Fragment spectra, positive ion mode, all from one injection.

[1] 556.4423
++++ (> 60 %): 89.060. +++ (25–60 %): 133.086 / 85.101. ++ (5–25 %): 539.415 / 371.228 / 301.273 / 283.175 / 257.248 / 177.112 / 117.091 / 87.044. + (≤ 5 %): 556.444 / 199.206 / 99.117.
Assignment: Tentatively Octaethylene glycol monododecyl ether, CCCCCCCCCCCCOCCOCCOCCOCCOCCOCCOCCOCCO or a related isomer (C28H58O9, [M+NH4]+). Class: Organooxygen compounds. tR 328 s.
Possible structures for C28H58O9 [M+NH4]+ (probability): Octaethylene glycol monododecyl ether, CCCCCCCCCCCCOCCOCCOCCOCCOCCOCCOCCOCCO (0.58) | none of these (0.42)
Annotated peaks: m/z 556.444 precursor | m/z 539.415 C28H59O9+ (NH3 lost) | m/z 371.228 C16H35O9+ | m/z 301.273 C18H37O3+ | m/z 283.175 C12H27O7+ | m/z 257.248 C16H33O2+ | m/z 199.206 C13H27O+ | m/z 177.112 C8H17O4+ | m/z 133.086 C6H13O3+ | m/z 117.091 C6H13O2+ | m/z 99.117 C7H15+ | m/z 89.060 C4H9O2+ | m/z 87.044 C4H7O2+ | m/z 85.101 C6H13+

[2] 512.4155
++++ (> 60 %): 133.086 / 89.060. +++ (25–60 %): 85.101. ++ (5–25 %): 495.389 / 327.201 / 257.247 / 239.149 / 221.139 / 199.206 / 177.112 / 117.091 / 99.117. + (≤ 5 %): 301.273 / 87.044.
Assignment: Tentatively Dodecylheptaglycol, CCCCCCCCCCCCOCCOCCOCCOCCOCCOCCOCCO or a related isomer (C26H54O8, [M+NH4]+). tR 328 s.
Possible structures for C26H54O8 [M+NH4]+ (probability): Dodecylheptaglycol, CCCCCCCCCCCCOCCOCCOCCOCCOCCOCCOCCO (0.70) | none of these (0.30)
Annotated peaks: m/z 495.389 C26H55O8+ (NH3 lost) | m/z 327.201 C14H31O8+ | m/z 257.247 C16H33O2+ | m/z 239.149 C10H23O6+ | m/z 221.139 C10H21O5+ | m/z 199.206 C13H27O+ | m/z 177.112 C8H17O4+ | m/z 133.086 C6H13O3+ | m/z 117.091 C6H13O2+ | m/z 99.117 C7H15+ | m/z 89.060 C4H9O2+ | m/z 87.044 C4H7O2+ | m/z 85.101 C6H13+

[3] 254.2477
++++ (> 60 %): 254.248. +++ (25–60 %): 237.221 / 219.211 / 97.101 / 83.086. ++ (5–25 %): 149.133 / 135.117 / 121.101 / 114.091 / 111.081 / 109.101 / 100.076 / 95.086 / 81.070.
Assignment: Likely formula C16H31NO ([M+H]+, ion C16H32NO+). Class: Fatty Acyls. tR 329 s.
Annotated peaks: m/z 254.248 precursor | m/z 237.221 C16H29O+ (NH3 lost) | m/z 219.211 C16H27+ (H2O + NH3 lost) | m/z 135.117 C10H15+ | m/z 121.101 C9H13+ | m/z 114.091 C6H12NO+ | m/z 111.081 C7H11O+ | m/z 109.101 C8H13+ | m/z 100.076 C5H10NO+ | m/z 97.101 C7H13+ | m/z 95.086 C7H11+ | m/z 83.086 C6H11+ | m/z 81.070 C6H9+

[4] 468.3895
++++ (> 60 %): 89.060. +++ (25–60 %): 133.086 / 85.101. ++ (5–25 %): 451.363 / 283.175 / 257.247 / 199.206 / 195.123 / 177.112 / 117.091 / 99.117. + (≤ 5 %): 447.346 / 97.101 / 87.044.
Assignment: Likely formula C24H50O7 ([M+NH4]+, ion C24H54NO7+). Class: Organooxygen compounds. tR 329 s.
Possible structures for C24H50O7 [M+NH4]+ (probability): Hexaethylene glycol monododecyl ether, CCCCCCCCCCCCOCCOCCOCCOCCOCCOCCO (0.38) | CCCCCCCCCCC(C)OCCOCCOCCOCCOCCOCCO (in silico) (0.05) | none of these (0.57)
Annotated peaks: m/z 451.363 C24H51O7+ (NH3 lost) | m/z 283.175 C12H27O7+ | m/z 257.247 C16H33O2+ | m/z 199.206 C13H27O+ | m/z 195.123 C8H19O5+ | m/z 117.091 C6H13O2+ | m/z 99.117 C7H15+ | m/z 85.101 C6H13+

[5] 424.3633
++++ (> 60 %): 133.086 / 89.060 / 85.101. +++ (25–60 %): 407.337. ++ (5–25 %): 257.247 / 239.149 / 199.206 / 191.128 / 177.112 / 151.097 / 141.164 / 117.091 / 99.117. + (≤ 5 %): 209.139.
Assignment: Likely Laureth-5, CCCCCCCCCCCCOCCOCCOCCOCCOCCO or a close isomer (C22H46O6, [M+NH4]+). Class: Organooxygen compounds. tR 329 s.
Possible structures for C22H46O6 [M+NH4]+ (probability): Laureth-5, CCCCCCCCCCCCOCCOCCOCCOCCOCCO (0.81) | none of these (0.19)
Annotated peaks: m/z 407.337 C22H47O6+ (NH3 lost) | m/z 239.149 C10H23O6+ | m/z 209.139 C9H21O5+ | m/z 199.206 C13H27O+ | m/z 191.128 C9H19O4+ | m/z 151.097 C6H15O4+ | m/z 141.164 C10H21+ | m/z 117.091 C6H13O2+ | m/z 99.117 C7H15+ | m/z 85.101 C6H13+

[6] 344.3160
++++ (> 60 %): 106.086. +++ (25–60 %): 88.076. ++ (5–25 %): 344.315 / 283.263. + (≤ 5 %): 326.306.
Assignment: Likely N,N-bis(2-hydroxyethyl)hexadecanamide, CCCCCCCCCCCCCCCC(=O)N(CCO)CCO or a close isomer (C20H41NO3, [M+H]+). tR 330 s.
Possible structures for C20H41NO3 [M+H]+ (probability): N,N-bis(2-hydroxyethyl)hexadecanamide, CCCCCCCCCCCCCCCC(=O)N(CCO)CCO (0.78) | none of these (0.22)
Annotated peaks: m/z 344.315 precursor | m/z 283.263 C18H35O2+ (C2H7NO lost) | m/z 106.086 C4H12NO2+ | m/z 88.076 C4H10NO+

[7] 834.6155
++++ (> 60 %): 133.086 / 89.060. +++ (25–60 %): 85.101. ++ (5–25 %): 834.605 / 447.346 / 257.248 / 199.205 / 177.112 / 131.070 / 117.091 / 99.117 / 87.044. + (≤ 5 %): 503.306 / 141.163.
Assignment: Tentatively CCCCCCCCCCCCCOCCOCCOCCOCCOCCOCCOCCOCCOCCOCCOCCOCCOCCOCCO or a related isomer (C41H84O15, [M+NH4]+). Class: Organooxygen compounds. tR 331 s.
Possible structures for C41H84O15 [M+NH4]+ (probability): CCCCCCCCCCCCCOCCOCCOCCOCCOCCOCCOCCOCCOCCOCCOCCOCCOCCOCCO (0.37) | CC(C)CCCCCCCCCCOCCOCCOCCOCCOCCOCCOCCOCCOCCOCCOCCOCCOCCOCCO (0.05) | none of these (0.58)
Annotated peaks: m/z 503.306 C22H47O12+ | m/z 447.346 C28H47O4+ | m/z 257.248 C16H33O2+ | m/z 199.205 C13H27O+ | m/z 177.112 C8H17O4+ | m/z 133.086 C6H13O3+ | m/z 131.070 C6H11O3+ | m/z 117.091 C6H13O2+ | m/z 99.117 C7H15+ | m/z 89.060 C4H9O2+ | m/z 87.044 C4H7O2+ | m/z 85.101 C6H13+

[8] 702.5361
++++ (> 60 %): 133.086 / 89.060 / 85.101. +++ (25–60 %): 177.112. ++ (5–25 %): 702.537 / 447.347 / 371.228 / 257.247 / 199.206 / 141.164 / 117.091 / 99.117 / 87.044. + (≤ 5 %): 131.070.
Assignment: Likely formula C35H72O12 ([M+NH4]+, ion C35H76NO12+). tR 333 s.
Possible structures for C35H72O12 [M+NH4]+ (probability): CCCCCCCCCCCCCOCCOCCOCCOCCOCCOCCOCCOCCOCCOCCOCCO (0.47) | CC(C)CCCCCCCCCCOCCOCCOCCOCCOCCOCCOCCOCCOCCOCCOCCO (0.04) | none of these (0.49)
Annotated peaks: m/z 702.537 precursor | m/z 371.228 C16H35O9+ | m/z 257.247 C16H33O2+ | m/z 199.206 C13H27O+ | m/z 177.112 C8H17O4+ | m/z 141.164 C10H21+ | m/z 133.086 C6H13O3+ | m/z 131.070 C6H11O3+ | m/z 117.091 C6H13O2+ | m/z 99.117 C7H15+ | m/z 89.060 C4H9O2+ | m/z 87.044 C4H7O2+ | m/z 85.101 C6H13+

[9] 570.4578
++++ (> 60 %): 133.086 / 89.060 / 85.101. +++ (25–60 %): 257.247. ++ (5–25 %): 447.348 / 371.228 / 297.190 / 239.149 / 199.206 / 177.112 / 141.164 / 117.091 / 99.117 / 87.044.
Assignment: Likely formula C29H60O9 ([M+NH4]+, ion C29H64NO9+). Class: Organooxygen compounds. tR 334 s.
Possible structures for C29H60O9 [M+NH4]+ (probability): CCCCCCCCCCCCCOCCOCCOCCOCCOCCOCCOCCOCCO (0.24) | CCCCCCCCCCCCOCCOCCOCCOCCOCCOCCOCCOCCOC (0.04) | CC(C)CCCCCCCCCCOCCOCCOCCOCCOCCOCCOCCOCCO (0.03) | none of these (0.69)
Annotated peaks: m/z 371.228 C16H35O9+ | m/z 297.190 C13H29O7+ | m/z 257.247 C16H33O2+ | m/z 239.149 C10H23O6+ | m/z 199.206 C13H27O+ | m/z 177.112 C8H17O4+ | m/z 141.164 C10H21+ | m/z 133.086 C6H13O3+ | m/z 117.091 C6H13O2+ | m/z 99.117 C7H15+ | m/z 89.060 C4H9O2+ | m/z 87.044 C4H7O2+ | m/z 85.101 C6H13+

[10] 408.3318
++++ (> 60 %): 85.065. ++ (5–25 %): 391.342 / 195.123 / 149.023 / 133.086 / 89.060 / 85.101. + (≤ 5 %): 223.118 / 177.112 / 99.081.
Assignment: Best ion formula, uncertain: C21H46NO6+. tR 335 s.
Annotated peaks: m/z 195.123 C8H19O5+ | m/z 85.101 C6H13+ | m/z 85.065 C5H9O+

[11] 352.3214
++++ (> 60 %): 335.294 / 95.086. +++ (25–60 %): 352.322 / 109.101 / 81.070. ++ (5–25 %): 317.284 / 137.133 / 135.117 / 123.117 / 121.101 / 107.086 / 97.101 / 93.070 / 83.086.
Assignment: Likely formula C22H38O2 ([M+NH4]+, ion C22H42NO2+). tR 336 s.
Annotated peaks: m/z 352.322 precursor | m/z 335.294 C22H39O2+ (NH3 lost) | m/z 317.284 C22H37O+ (H2O + NH3 lost) | m/z 137.133 C10H17+ | m/z 135.117 C10H15+ | m/z 123.117 C9H15+ | m/z 121.101 C9H13+ | m/z 109.101 C8H13+ | m/z 107.086 C8H11+ | m/z 97.101 C7H13+ | m/z 95.086 C7H11+ | m/z 93.070 C7H9+ | m/z 83.086 C6H11+ | m/z 81.070 C6H9+

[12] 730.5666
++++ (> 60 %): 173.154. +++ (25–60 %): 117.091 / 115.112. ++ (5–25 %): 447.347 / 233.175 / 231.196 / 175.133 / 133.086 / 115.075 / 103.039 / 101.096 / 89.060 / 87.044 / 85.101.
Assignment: Tentatively CCCCCCCCCCCCCCCOCCOCCOCCOCCOCCOCCOCCOCCOCCOCCOCCO or a related isomer (C37H76O12, [M+NH4]+). Class: Organooxygen compounds. A better scan would help confirm this. tR 338 s.
Possible structures for C37H76O12 [M+NH4]+ (probability): CCCCCCCCCCCCCCCOCCOCCOCCOCCOCCOCCOCCOCCOCCOCCOCCO (0.33) | none of these (0.67)
Annotated peaks: m/z 233.175 C12H25O4+ | m/z 231.196 C13H27O3+ | m/z 175.133 C9H19O3+ | m/z 173.154 C10H21O2+ | m/z 133.086 C6H13O3+ | m/z 117.091 C6H13O2+ | m/z 115.112 C7H15O+ | m/z 115.075 C6H11O2+ | m/z 103.039 C4H7O3+ | m/z 101.096 C6H13O+ | m/z 89.060 C4H9O2+ | m/z 87.044 C4H7O2+ | m/z 85.101 C6H13+

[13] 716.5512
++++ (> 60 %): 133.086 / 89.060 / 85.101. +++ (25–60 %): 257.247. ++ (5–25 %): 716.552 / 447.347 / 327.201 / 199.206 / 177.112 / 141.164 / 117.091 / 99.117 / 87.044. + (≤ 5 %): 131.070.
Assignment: Likely formula C36H74O12 ([M+NH4]+, ion C36H78NO12+). tR 338 s.
Possible structures for C36H74O12 [M+NH4]+ (probability): CCCCCCCCCCOCC(C)OCC(C)OCC(C)OCC(C)OCCOCCOCCOCCOCCOCCOCCO (in silico) (0.18) | none of these (0.82)
Annotated peaks: m/z 716.552 precursor | m/z 327.201 C14H31O8+ | m/z 257.247 C16H33O2+ | m/z 199.206 C13H27O+ | m/z 177.112 C8H17O4+ | m/z 141.164 C10H21+ | m/z 133.086 C6H13O3+ | m/z 131.070 C6H11O3+ | m/z 117.091 C6H13O2+ | m/z 99.117 C7H15+ | m/z 89.060 C4H9O2+ | m/z 87.044 C4H7O2+ | m/z 85.101 C6H13+

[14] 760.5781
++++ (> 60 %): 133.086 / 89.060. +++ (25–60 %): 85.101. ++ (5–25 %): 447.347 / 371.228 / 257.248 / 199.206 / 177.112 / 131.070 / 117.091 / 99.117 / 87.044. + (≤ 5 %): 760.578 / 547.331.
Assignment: Tentatively CCCCCCCCCCCCCCOCCOCCOCCOCCOCCOCCOCCOCCOCCOCCOCCOCCO or a related isomer (C38H78O13, [M+NH4]+). Class: Organooxygen compounds. tR 339 s.
Annotated peaks: m/z 760.578 precursor | m/z 547.331 C24H51O13+ | m/z 371.228 C16H35O9+ | m/z 257.248 C16H33O2+ | m/z 199.206 C13H27O+ | m/z 177.112 C8H17O4+ | m/z 133.086 C6H13O3+ | m/z 131.070 C6H11O3+ | m/z 117.091 C6H13O2+ | m/z 99.117 C7H15+ | m/z 89.060 C4H9O2+ | m/z 87.044 C4H7O2+ | m/z 85.101 C6H13+

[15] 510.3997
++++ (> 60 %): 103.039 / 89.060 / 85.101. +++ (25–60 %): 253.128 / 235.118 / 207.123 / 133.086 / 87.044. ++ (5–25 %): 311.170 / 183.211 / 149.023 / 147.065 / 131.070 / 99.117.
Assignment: Likely formula C26H52O8 ([M+NH4]+, ion C26H56NO8+). tR 339 s.
Possible structures for C26H52O8 [M+NH4]+ (probability): CCCCCCCCCCCCCCOCCOCCOCCOCCOCCOCC(=O)O (0.13) | none of these (0.87)
Annotated peaks: m/z 311.170 C13H27O8+ | m/z 253.128 C10H21O7+ | m/z 235.118 C10H19O6+ | m/z 207.123 C9H19O5+ | m/z 183.211 C13H27+ | m/z 149.023 C8H5O3+ | m/z 147.065 C6H11O4+ | m/z 133.086 C6H13O3+ | m/z 131.070 C6H11O3+ | m/z 103.039 C4H7O3+ | m/z 99.117 C7H15+ | m/z 89.060 C4H9O2+ | m/z 87.044 C4H7O2+ | m/z 85.101 C6H13+

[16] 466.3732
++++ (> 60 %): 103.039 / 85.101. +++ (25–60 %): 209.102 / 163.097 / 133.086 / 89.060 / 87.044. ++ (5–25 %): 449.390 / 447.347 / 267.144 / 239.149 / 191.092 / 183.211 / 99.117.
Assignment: Best ion formula, uncertain: C24H52NO7+. tR 339 s.
Possible structures for C24H48O7 [M+NH4]+ (probability): CCCCCCCCCCCCCCOCCOCCOCCOCCOCC(=O)O (0.31) | none of these (0.69)
Annotated peaks: m/z 267.144 C11H23O7+ | m/z 239.149 C10H23O6+ | m/z 209.102 C8H17O6+ | m/z 191.092 C8H15O5+ | m/z 183.211 C13H27+ | m/z 163.097 C7H15O4+ | m/z 103.039 C4H7O3+ | m/z 99.117 C7H15+ | m/z 87.044 C4H7O2+ | m/z 85.101 C6H13+

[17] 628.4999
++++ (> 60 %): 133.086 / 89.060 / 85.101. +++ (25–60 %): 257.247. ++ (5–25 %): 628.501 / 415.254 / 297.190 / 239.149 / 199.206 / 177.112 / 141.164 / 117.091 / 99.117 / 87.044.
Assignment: Tentatively CCCCCCCCCCCCCCOCCOCCOCCOCCOCCOCCOCCOCCOCCO or a related isomer (C32H66O10, [M+NH4]+). tR 340 s.
Annotated peaks: m/z 628.501 precursor | m/z 415.254 C18H39O10+ | m/z 297.190 C13H29O7+ | m/z 257.247 C16H33O2+ | m/z 239.149 C10H23O6+ | m/z 199.206 C13H27O+ | m/z 177.112 C8H17O4+ | m/z 141.164 C10H21+ | m/z 133.086 C6H13O3+ | m/z 117.091 C6H13O2+ | m/z 99.117 C7H15+ | m/z 89.060 C4H9O2+ | m/z 87.044 C4H7O2+ | m/z 85.101 C6H13+

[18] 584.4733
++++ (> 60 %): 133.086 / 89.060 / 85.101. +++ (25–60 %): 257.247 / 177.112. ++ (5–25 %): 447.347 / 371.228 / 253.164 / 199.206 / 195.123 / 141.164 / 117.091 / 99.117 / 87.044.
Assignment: Tentatively CCCCCCCCOCCOCCOCCOCCOCCOCCOCCOCCOCCCCCC or a related isomer (C30H62O9, [M+NH4]+). Class: Organooxygen compounds. tR 340 s.
Annotated peaks: m/z 371.228 C16H35O9+ | m/z 257.247 C16H33O2+ | m/z 253.164 C11H25O6+ | m/z 199.206 C13H27O+ | m/z 195.123 C8H19O5+ | m/z 177.112 C8H17O4+ | m/z 141.164 C10H21+ | m/z 133.086 C6H13O3+ | m/z 117.091 C6H13O2+ | m/z 99.117 C7H15+ | m/z 89.060 C4H9O2+ | m/z 87.044 C4H7O2+ | m/z 85.101 C6H13+

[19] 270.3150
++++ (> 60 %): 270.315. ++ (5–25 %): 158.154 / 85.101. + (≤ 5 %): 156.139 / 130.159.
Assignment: Composition C18H40N+; not identified further. tR 341 s.

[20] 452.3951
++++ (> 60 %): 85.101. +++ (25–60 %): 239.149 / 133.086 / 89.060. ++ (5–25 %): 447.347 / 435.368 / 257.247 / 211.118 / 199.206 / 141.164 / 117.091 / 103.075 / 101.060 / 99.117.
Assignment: Tentatively CCCCCCCCCCCCCCOCCOCCOCCOCCOCCO or a related isomer (C24H50O6, [M+NH4]+). Class: Organooxygen compounds. tR 341 s.
Possible structures for C24H50O6 [M+NH4]+ (probability): CCCCCCCCCCCCCCOCCOCCOCCOCCOCCO (0.67) | none of these (0.33)
Annotated peaks: m/z 435.368 C24H51O6+ (NH3 lost) | m/z 239.149 C10H23O6+ | m/z 211.118 C8H19O6+ | m/z 199.206 C13H27O+ | m/z 141.164 C10H21+ | m/z 117.091 C6H13O2+ | m/z 103.075 C5H11O2+ | m/z 101.060 C5H9O2+ | m/z 99.117 C7H15+ | m/z 85.101 C6H13+

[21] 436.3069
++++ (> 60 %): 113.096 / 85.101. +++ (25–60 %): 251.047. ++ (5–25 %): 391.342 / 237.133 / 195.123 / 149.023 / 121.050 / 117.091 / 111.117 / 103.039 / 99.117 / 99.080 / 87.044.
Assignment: Best ion formula, uncertain: C25H42NO5+. A better scan would help confirm this. tR 342 s.
Annotated peaks: m/z 195.123 C8H19O5+ | m/z 149.023 C8H5O3+ | m/z 121.050 C4H9O4+ | m/z 117.091 C6H13O2+ | m/z 113.096 C7H13O+ | m/z 111.117 C8H15+ | m/z 103.039 C4H7O3+ | m/z 99.117 C7H15+ | m/z 99.080 C6H11O+ | m/z 87.044 C4H7O2+ | m/z 85.101 C6H13+

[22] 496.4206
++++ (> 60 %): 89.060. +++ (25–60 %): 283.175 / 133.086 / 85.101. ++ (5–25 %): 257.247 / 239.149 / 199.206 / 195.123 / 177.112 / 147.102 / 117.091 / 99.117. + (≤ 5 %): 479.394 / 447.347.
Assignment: Tentatively 3,6,9,12,15,18-Hexaoxadotriacontan-1-ol, CCCCCCCCCCCCCCOCCOCCOCCOCCOCCOCCO or a related isomer (C26H54O7, [M+NH4]+). Class: Organooxygen compounds. tR 342 s.
Possible structures for C26H54O7 [M+NH4]+ (probability): 3,6,9,12,15,18-Hexaoxadotriacontan-1-ol, CCCCCCCCCCCCCCOCCOCCOCCOCCOCCOCCO (0.57) | none of these (0.43)
Annotated peaks: m/z 479.394 C26H55O7+ (NH3 lost) | m/z 283.175 C12H27O7+ | m/z 257.247 C16H33O2+ | m/z 239.149 C10H23O6+ | m/z 199.206 C13H27O+ | m/z 195.123 C8H19O5+ | m/z 147.102 C7H15O3+ | m/z 117.091 C6H13O2+ | m/z 99.117 C7H15+ | m/z 85.101 C6H13+

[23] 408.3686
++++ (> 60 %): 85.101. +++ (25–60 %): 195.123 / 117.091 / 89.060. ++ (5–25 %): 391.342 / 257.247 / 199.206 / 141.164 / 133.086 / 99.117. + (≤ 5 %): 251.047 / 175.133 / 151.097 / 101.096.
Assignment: Tentatively 2-[2-[2-(2-tetradecoxyethoxy)ethoxy]ethoxy]ethanol, CCCCCCCCCCCCCCOCCOCCOCCOCCO or a related isomer (C22H46O5, [M+NH4]+). Class: Organooxygen compounds. tR 342 s.
Possible structures for C22H46O5 [M+NH4]+ (probability): CCCCCCCCCCOCC(C)OCC(C)OCC(C)OCC(C)O (0.25) | 2-[2-[2-(2-tetradecoxyethoxy)ethoxy]ethoxy]ethanol, CCCCCCCCCCCCCCOCCOCCOCCOCCO (0.14) | 1-[2-[2-[2-(2-butoxyethoxy)ethoxy]ethoxy]ethoxy]decane, CCCCCCCCCCOCCOCCOCCOCCOCCCC (0.10) | none of these (0.51)
Annotated peaks: m/z 391.342 C22H47O5+ (NH3 lost) | m/z 199.206 C13H27O+ | m/z 195.123 C8H19O5+ | m/z 175.133 C9H19O3+ | m/z 141.164 C10H21+ | m/z 117.091 C6H13O2+ | m/z 99.117 C7H15+ | m/z 85.101 C6H13+

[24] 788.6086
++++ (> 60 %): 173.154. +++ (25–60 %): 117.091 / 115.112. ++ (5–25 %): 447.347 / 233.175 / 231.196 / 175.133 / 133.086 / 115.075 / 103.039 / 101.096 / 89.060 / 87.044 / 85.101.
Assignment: Likely formula C40H82O13 ([M+NH4]+, ion C40H86NO13+). tR 342 s.
Possible structures for C40H82O13 [M+NH4]+ (probability): CCCCOCC(C)OCC(C)OCC(C)OCC(C)OCC(C)OCC(C)OCC(C)OCC(C)OCC(C)OCC(C)OCC(C)OCC(C)O (0.49) | CCCCOC(C)COC(C)COC(C)COC(C)COC(C)COC(C)COC(C)COC(C)COC(C)COC(C)COC(C)COC(C)CO (0.15) | none of these (0.36)
Annotated peaks: m/z 233.175 C12H25O4+ | m/z 231.196 C13H27O3+ | m/z 175.133 C9H19O3+ | m/z 173.154 C10H21O2+ | m/z 133.086 C6H13O3+ | m/z 117.091 C6H13O2+ | m/z 115.112 C7H15O+ | m/z 115.075 C6H11O2+ | m/z 103.039 C4H7O3+ | m/z 101.096 C6H13O+ | m/z 89.060 C4H9O2+ | m/z 87.044 C4H7O2+ | m/z 85.101 C6H13+

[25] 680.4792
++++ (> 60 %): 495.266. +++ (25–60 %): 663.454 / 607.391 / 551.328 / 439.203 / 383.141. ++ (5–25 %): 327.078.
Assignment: [M+NH4]+ of C42H63O4P, probably Tris(2,4-di-tert-butylphenyl)phosphate, CC(C)(C)c1ccc(OP(=O)(Oc2ccc(C(C)(C)C)cc2C(C)(C)C)Oc2ccc(C(C)(C)C)cc2C(C)(C)C)c(C(C)(C)C)c1. tR 343 s.
Possible structures for C42H63O4P [M+NH4]+ (probability): Tris(2,4-di-tert-butylphenyl)phosphate, CC(C)(C)c1ccc(OP(=O)(Oc2ccc(C(C)(C)C)cc2C(C)(C)C)Oc2ccc(C(C)(C)C)cc2C(C)(C)C)c(C(C)(C)C)c1 (0.84) | none of these (0.16)
Annotated peaks: m/z 663.454 C42H64O4P+ (NH3 lost) | m/z 607.391 C38H56O4P+ (C4H11N lost) | m/z 551.328 C34H48O4P+ | m/z 495.266 C30H40O4P+ | m/z 439.203 C26H32O4P+ | m/z 383.141 C22H24O4P+ | m/z 327.078 C18H16O4P+

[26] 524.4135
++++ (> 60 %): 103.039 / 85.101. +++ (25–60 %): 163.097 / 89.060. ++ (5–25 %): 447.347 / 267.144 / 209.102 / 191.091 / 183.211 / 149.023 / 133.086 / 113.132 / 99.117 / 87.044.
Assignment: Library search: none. No confident formula. Small ions: 133.086 C6H13O3+, 113.132 C8H17+, 103.039 C4H7O3+, 99.117 C7H15+, 89.060 C4H9O2+, 87.044 C4H7O2+, 85.101 C6H13+. Possible markers: 89.060 (polyethylene glycol unit). tR 343 s.

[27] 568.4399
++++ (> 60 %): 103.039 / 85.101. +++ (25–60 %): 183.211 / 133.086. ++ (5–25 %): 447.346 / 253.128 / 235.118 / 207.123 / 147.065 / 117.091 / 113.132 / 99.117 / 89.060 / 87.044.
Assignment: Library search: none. Candidate ion formulas, none certain: C29H62NO9+, score 0.41. Small ions: 147.065 C6H11O4+, 133.086 C6H13O3+, 117.091 C6H13O2+, 113.132 C8H17+, 103.039 C4H7O3+, 99.117 C7H15+, 89.060 C4H9O2+, 87.044 C4H7O2+, 85.101 C6H13+. Possible markers: 133.086 (polyethylene glycol unit), 89.060 (polyethylene glycol unit). tR 343 s.

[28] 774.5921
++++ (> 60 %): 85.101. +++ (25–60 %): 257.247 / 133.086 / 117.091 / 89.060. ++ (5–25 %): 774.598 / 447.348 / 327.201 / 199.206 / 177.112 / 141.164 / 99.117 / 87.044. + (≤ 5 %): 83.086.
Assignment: Likely formula C39H80O13 ([M+NH4]+, ion C39H84NO13+). tR 344 s.
Possible structures for C39H80O13 [M+NH4]+ (probability): CCCCCCCCCCOCC(C)OCC(C)OCC(C)OCC(C)OCC(C)OCCOCCOCCOCCOCCOCCOCCO (in silico) (0.22) | none of these (0.78)
Annotated peaks: m/z 774.598 precursor | m/z 327.201 C14H31O8+ | m/z 257.247 C16H33O2+ | m/z 199.206 C13H27O+ | m/z 177.112 C8H17O4+ | m/z 141.164 C10H21+ | m/z 133.086 C6H13O3+ | m/z 117.091 C6H13O2+ | m/z 99.117 C7H15+ | m/z 89.060 C4H9O2+ | m/z 87.044 C4H7O2+ | m/z 85.101 C6H13+ | m/z 83.086 C6H11+

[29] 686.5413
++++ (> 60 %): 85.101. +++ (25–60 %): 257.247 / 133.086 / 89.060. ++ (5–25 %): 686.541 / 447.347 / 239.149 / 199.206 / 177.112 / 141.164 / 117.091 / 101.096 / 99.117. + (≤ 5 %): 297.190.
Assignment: Likely formula C35H72O11 ([M+NH4]+, ion C35H76NO11+). tR 344 s.
Possible structures for C35H72O11 [M+NH4]+ (probability): CCCCCCCCCCOCC(C)OCC(C)OCC(C)OCC(C)OCC(C)OCCOCCOCCOCCOCCO (in silico) (0.22) | none of these (0.78)
Annotated peaks: m/z 686.541 precursor | m/z 297.190 C13H29O7+ | m/z 257.247 C16H33O2+ | m/z 239.149 C10H23O6+ | m/z 199.206 C13H27O+ | m/z 177.112 C8H17O4+ | m/z 141.164 C10H21+ | m/z 133.086 C6H13O3+ | m/z 117.091 C6H13O2+ | m/z 101.096 C6H13O+ | m/z 99.117 C7H15+ | m/z 89.060 C4H9O2+ | m/z 85.101 C6H13+

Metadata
Sample origin: Amycolatopsis
MS platform: Q-Exactive
Study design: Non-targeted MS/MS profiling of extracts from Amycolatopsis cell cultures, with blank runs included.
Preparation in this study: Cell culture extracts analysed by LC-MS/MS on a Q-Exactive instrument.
Material: cell culture extract
Method: Q-Exactive LC-MS/MS
Data set: Amycolatopsis Extracts
